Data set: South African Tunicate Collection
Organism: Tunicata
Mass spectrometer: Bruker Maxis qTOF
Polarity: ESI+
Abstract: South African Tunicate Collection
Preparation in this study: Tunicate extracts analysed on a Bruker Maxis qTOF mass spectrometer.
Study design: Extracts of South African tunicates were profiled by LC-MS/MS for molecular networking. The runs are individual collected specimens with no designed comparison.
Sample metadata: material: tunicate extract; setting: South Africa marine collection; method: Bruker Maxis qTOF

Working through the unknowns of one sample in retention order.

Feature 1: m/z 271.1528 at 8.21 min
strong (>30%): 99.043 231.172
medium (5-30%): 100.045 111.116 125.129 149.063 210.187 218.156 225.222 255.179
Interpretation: Low-mass fragments fit 111.116 C8H15+.

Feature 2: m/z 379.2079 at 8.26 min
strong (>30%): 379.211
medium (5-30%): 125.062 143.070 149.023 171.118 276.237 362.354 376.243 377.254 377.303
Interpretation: Low-mass fragments fit 171.118 C13H15+.

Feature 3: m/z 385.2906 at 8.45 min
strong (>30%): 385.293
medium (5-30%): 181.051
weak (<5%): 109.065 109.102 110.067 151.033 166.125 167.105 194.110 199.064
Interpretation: Low-mass fragments fit 109.102 C8H13+.

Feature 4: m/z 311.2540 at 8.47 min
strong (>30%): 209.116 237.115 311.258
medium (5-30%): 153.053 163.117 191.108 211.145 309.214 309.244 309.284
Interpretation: No annotation.

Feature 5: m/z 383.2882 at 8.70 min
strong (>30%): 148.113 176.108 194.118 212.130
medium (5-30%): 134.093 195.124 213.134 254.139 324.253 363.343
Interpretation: Best ion formula, uncertain: C21H39N2O4+. Confidence 0.77.
Fragment ions: 148.113 C10H14N+ | 176.108 C11H14NO+ | 194.118 C11H16NO2+ | 212.130 C11H18NO3+ | 254.139 C13H20NO4+ | 324.253 C19H34NO3+ loss of C2H5NO

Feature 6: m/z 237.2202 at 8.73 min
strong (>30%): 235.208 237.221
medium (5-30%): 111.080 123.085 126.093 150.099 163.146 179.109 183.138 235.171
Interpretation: Best ion formula, uncertain: C16H29O+.

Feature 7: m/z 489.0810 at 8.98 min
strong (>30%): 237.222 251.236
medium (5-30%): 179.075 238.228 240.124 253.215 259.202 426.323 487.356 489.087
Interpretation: No confident match or formula.

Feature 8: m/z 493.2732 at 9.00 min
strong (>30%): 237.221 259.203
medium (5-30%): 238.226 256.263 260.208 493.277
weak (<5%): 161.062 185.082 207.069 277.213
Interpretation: Ranked ion formulas (unconfirmed): C26H41N2O5S+ (85% of fragment height).
